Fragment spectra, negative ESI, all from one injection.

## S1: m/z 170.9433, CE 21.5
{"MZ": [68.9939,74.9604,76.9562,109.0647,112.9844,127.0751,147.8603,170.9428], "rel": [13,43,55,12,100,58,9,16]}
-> Reads as inorganic or metal-containing ion. Confidence 0.80. The spectrum may be mixed. Elutes at 30.8 min.

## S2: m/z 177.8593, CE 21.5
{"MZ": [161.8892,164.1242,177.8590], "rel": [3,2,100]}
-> Reads as inorganic or metal-containing ion. This scan alone may not settle the call. Confidence 0.78. Elutes at 30.8 min.

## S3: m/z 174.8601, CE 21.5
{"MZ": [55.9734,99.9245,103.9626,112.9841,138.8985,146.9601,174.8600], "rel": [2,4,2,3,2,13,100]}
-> Reads as inorganic or metal-containing ion. This scan alone may not settle the call. Confidence 0.78. Elutes at 30.8 min.

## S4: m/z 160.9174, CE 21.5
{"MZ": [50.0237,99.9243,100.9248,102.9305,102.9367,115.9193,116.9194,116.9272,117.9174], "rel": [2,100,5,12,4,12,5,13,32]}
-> Reads as inorganic or metal-containing ion. Confidence 0.80. The spectrum may be mixed. Elutes at 30.9 min.

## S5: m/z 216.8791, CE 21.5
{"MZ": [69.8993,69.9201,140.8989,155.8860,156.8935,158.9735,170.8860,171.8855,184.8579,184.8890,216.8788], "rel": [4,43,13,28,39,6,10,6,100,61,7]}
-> Reads as inorganic or metal-containing ion. Confidence 0.80. Elutes at 30.8 min.

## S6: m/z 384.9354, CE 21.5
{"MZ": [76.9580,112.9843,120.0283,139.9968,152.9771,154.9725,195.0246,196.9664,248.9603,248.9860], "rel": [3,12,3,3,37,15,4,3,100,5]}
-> Reads as inorganic or metal-containing ion. Confidence 0.80. Elutes at 30.8 min.

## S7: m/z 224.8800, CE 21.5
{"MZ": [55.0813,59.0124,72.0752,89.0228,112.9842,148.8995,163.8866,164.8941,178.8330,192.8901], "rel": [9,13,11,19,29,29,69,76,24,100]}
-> Reads as inorganic or metal-containing ion. Confidence 0.80. Elutes at 30.8 min.

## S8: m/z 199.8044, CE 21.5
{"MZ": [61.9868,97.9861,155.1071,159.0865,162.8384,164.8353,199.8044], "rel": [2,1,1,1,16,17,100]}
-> Reads as inorganic or metal-containing ion. This scan alone may not settle the call. Confidence 0.78. Elutes at 30.8 min.

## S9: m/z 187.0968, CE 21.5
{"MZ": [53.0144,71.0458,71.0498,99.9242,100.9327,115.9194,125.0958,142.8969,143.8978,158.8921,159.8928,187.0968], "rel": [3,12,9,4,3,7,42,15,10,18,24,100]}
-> Unassigned. Elutes at 30.8 min.

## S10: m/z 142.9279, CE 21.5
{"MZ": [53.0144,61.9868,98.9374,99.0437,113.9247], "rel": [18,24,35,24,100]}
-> Reads as inorganic or metal-containing ion. Confidence 0.65. Elutes at 30.9 min.

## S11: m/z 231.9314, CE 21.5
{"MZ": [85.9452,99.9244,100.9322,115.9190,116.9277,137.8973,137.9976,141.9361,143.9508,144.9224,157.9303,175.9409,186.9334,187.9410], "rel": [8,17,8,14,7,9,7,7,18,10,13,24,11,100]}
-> Reads as inorganic or metal-containing ion. Confidence 0.80. Elutes at 30.8 min.

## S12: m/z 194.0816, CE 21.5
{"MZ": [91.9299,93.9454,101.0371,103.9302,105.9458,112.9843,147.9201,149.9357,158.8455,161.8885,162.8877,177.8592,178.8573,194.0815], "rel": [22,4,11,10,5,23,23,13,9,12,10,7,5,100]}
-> Reads as inorganic or metal-containing ion. This scan alone may not settle the call. Confidence 0.78. The spectrum may be mixed. Elutes at 30.9 min.

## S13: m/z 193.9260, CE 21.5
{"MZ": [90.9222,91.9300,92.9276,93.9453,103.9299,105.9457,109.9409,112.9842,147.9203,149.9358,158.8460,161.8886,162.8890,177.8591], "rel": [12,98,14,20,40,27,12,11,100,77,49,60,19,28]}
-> Reads as inorganic or metal-containing ion. Confidence 0.80. The spectrum may be mixed. Elutes at 30.8 min.

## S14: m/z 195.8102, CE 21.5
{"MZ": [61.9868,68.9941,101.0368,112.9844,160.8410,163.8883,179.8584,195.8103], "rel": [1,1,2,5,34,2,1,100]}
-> Reads as inorganic or metal-containing ion. Confidence 0.80. Elutes at 30.8 min.

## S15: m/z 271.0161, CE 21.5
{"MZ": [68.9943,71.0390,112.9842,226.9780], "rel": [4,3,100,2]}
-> Reads as inorganic or metal-containing ion. Confidence 0.80. Elutes at 30.8 min.

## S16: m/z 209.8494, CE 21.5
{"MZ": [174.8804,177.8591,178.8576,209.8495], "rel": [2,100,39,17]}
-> Reads as inorganic or metal-containing ion. Confidence 0.80. Elutes at 30.8 min.

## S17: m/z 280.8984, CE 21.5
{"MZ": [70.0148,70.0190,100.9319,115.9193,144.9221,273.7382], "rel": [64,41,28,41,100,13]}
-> Reads as inorganic or metal-containing ion. Confidence 0.80. Elutes at 30.9 min.

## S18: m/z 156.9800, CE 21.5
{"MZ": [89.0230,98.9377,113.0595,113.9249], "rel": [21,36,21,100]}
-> Reads as inorganic or metal-containing ion. Confidence 0.80. Elutes at 30.8 min.

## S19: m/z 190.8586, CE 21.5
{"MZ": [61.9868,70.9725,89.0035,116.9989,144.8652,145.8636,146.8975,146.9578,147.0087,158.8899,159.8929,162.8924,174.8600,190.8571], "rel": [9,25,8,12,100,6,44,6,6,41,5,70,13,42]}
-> Reads as inorganic or metal-containing ion. Confidence 0.80. The spectrum may be mixed. Elutes at 30.8 min.

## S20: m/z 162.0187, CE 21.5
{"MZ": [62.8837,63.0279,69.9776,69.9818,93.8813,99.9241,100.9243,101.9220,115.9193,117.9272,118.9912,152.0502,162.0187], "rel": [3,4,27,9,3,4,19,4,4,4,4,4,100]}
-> Reads as inorganic or metal-containing ion. Confidence 0.65. Elutes at 30.9 min.

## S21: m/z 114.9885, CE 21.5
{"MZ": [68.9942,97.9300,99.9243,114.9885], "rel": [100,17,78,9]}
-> Reads as inorganic or metal-containing ion. This scan alone may not settle the call. Confidence 0.78. The spectrum may be mixed. Elutes at 30.9 min.

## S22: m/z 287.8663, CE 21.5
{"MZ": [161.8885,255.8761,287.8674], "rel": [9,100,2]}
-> Reads as inorganic or metal-containing ion. This scan alone may not settle the call. Confidence 0.78. Elutes at 30.9 min.

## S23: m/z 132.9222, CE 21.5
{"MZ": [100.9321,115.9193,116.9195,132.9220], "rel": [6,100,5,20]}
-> Reads as inorganic or metal-containing ion. This scan alone may not settle the call. Confidence 0.78. Elutes at 30.8 min.

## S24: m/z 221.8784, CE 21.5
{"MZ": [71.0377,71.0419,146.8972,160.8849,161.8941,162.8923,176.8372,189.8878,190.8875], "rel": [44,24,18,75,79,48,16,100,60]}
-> Reads as inorganic or metal-containing ion. Confidence 0.80. Elutes at 30.8 min.

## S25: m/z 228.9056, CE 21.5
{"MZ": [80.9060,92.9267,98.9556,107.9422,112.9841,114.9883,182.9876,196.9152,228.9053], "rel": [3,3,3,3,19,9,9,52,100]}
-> Reads as inorganic or metal-containing ion. Confidence 0.80. Elutes at 30.9 min.

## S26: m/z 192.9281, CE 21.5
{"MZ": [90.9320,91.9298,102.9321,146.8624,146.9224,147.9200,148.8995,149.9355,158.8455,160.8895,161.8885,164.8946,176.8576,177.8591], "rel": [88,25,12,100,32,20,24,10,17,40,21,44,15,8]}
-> Reads as inorganic or metal-containing ion. Confidence 0.80. The spectrum may be mixed. Elutes at 30.8 min.

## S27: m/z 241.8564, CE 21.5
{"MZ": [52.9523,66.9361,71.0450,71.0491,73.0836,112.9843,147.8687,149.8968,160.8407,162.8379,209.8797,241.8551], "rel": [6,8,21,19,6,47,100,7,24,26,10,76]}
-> Reads as inorganic or metal-containing ion. Confidence 0.80. Elutes at 30.9 min.

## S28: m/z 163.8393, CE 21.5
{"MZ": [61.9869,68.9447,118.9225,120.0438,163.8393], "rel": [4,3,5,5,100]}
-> Reads as inorganic or metal-containing ion. Confidence 0.65. Elutes at 30.8 min.

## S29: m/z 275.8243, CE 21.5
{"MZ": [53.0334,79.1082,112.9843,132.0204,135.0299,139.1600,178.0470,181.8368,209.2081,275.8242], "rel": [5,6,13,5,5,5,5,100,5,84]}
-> Reads as inorganic or metal-containing ion. This scan alone may not settle the call. Confidence 0.78. Elutes at 30.9 min.

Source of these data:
Species: Solanum lycopersicum
Instrument: Thermo Q Exactive Plus Orbitrap
Method: C30 reversed phase, negative mode
Extract: isopropanol/chloroform/methanol lipid extraction
Strain: Moneymaker
Treatment: control (no waterlogging)
Material: roots
Sample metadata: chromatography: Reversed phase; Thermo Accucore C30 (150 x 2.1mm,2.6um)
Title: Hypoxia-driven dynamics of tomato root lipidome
